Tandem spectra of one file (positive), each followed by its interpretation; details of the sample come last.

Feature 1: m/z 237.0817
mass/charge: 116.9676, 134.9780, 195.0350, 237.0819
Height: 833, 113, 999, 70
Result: Reads as calcium adduct ion (CaC8H21O3S+). Estimated probability 0.93. RT = 23.0 min

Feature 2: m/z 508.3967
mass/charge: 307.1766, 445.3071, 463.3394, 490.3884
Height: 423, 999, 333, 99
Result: Tentative composition C30H54NO5+. This scan alone may not settle the call. Much of the strong signal is not assigned to this ion. RT = 23.0 min

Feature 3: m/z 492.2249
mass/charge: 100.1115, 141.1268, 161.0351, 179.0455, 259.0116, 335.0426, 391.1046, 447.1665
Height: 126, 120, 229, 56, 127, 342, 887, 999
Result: Small ions: 141.1268 C9H17O+, 100.1115 C6H14N+. No confident formula. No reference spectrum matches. RT = 23.7 min

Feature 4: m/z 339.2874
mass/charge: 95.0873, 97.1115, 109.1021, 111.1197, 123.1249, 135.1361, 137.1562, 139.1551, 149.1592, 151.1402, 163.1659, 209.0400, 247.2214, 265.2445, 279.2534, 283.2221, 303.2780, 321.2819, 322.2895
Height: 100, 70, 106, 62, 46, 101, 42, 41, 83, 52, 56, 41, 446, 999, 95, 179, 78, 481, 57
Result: The ion is C21H39O3+. This scan alone may not settle the call. Much of the strong signal is not assigned to this ion. RT = 22.2 min

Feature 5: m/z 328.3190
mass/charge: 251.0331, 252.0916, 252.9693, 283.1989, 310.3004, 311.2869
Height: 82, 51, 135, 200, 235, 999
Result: Tentative composition C20H42NO2+. This scan alone may not settle the call. Much of the strong signal is not assigned to this ion. RT = 24.8 min

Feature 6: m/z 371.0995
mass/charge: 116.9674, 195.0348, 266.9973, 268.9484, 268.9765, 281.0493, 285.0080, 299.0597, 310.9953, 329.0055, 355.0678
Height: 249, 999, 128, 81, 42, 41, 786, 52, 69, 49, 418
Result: Reads as siloxane background ion. Estimated probability 0.95. RT = 22.4 min

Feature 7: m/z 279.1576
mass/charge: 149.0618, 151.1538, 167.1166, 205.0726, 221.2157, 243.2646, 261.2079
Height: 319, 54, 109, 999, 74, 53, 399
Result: The ion is C16H23O4+. This scan alone may not settle the call. Much of the strong signal is not assigned to this ion. RT = 25.0 min

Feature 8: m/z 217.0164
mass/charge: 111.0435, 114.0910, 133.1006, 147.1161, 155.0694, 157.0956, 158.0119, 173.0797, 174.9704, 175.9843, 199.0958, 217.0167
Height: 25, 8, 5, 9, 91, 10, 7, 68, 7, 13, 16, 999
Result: Small ions: 111.0435 C6H7O2+. No confident formula. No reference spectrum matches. RT = 22.1 min

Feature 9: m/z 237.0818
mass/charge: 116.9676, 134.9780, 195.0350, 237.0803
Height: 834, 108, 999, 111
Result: Reads as calcium adduct ion (CaC8H21O3S+). Estimated probability 0.93. RT = 24.1 min

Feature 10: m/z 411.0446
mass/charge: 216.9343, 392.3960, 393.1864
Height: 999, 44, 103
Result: Reads as inorganic or metal-containing ion. This scan alone may not settle the call. Estimated probability 0.74. RT = 23.1 min

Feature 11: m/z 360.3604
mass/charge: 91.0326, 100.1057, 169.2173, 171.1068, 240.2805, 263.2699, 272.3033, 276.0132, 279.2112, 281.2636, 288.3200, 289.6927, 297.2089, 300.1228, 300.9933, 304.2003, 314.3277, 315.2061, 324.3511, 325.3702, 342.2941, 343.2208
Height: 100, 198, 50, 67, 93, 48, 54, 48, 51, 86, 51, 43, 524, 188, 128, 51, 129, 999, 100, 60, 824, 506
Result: The ion is C25H46N+. This scan alone may not settle the call. RT = 22.1 min

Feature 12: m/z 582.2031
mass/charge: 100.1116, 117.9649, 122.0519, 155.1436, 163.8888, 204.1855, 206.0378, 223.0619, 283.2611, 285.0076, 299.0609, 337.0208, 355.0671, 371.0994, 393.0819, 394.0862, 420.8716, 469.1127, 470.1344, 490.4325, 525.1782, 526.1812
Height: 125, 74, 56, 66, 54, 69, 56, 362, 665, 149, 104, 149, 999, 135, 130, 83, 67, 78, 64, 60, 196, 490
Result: Reads as siloxane background ion. Estimated probability 0.95. RT = 22.1 min

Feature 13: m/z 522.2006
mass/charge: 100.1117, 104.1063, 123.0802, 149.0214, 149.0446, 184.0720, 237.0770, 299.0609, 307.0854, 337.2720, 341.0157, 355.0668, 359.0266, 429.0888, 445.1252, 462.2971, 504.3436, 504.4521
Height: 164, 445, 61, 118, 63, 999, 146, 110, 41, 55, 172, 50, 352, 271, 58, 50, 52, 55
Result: Small ions: 123.0802 C8H11O+, 104.1063 C5H14NO+, 100.1117 C6H14N+. Often a marker: 104.1063 (choline); isomers are possible. No confident formula. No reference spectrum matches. RT = 23.8 min

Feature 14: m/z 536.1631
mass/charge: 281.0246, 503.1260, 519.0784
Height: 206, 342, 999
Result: Reads as siloxane background ion. This scan alone may not settle the call. Estimated probability 0.93. RT = 24.0 min

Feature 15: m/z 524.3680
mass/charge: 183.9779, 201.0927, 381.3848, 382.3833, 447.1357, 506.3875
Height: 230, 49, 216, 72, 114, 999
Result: Tentative composition C26H55NO7P+. Much of the strong signal is not assigned to this ion. RT = 24.3 min

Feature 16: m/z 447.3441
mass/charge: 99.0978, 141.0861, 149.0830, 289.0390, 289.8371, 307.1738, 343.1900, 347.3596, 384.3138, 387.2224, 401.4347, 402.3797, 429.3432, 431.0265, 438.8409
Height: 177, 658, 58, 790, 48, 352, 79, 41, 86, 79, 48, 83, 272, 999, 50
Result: Tentative composition C28H47O4+. This scan alone may not settle the call. Much of the strong signal is not assigned to this ion. RT = 23.2 min

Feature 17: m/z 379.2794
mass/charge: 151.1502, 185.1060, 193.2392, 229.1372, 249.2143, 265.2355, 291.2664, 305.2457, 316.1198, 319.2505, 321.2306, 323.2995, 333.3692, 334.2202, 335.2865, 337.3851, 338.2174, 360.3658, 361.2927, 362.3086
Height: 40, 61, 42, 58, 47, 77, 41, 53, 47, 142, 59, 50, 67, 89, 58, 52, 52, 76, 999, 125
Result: The ion is C21H40NaO4+. Another ion of the same compound would help confirm this. Much of the strong signal is not assigned to this ion. RT = 22.2 min

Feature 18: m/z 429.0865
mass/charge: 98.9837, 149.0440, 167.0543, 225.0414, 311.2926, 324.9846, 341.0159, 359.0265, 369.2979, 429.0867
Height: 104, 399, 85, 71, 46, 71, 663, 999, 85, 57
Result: Reads as siloxane background ion. Estimated probability 0.95. RT = 24.0 min

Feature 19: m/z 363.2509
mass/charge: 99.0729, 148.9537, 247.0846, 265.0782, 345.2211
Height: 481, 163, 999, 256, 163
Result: The ion is C22H35O4+. This scan alone may not settle the call. Much of the strong signal is not assigned to this ion. RT = 22.9 min

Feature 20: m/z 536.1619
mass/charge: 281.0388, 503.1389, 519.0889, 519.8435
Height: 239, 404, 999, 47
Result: Reads as siloxane background ion. This scan alone may not settle the call. Estimated probability 0.93. RT = 22.9 min

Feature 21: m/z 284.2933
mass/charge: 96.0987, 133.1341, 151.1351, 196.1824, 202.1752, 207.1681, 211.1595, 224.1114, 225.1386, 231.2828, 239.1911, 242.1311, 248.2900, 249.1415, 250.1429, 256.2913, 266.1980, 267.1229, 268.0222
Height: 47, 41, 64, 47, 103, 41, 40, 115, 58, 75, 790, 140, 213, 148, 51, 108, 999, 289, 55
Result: Tentative composition C18H38NO+. RT = 24.1 min

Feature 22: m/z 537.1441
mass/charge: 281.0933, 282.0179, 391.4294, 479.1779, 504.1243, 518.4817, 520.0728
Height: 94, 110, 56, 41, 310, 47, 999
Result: Reads as siloxane background ion. This scan alone may not settle the call. Estimated probability 0.93. RT = 22.8 min

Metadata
Source: Mus musculus
Mass spectrometer: LTQ Orbitrap Velos Pro
Method: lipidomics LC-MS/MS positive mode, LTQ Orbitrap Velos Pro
Time: 4 days
Material: lung
Study: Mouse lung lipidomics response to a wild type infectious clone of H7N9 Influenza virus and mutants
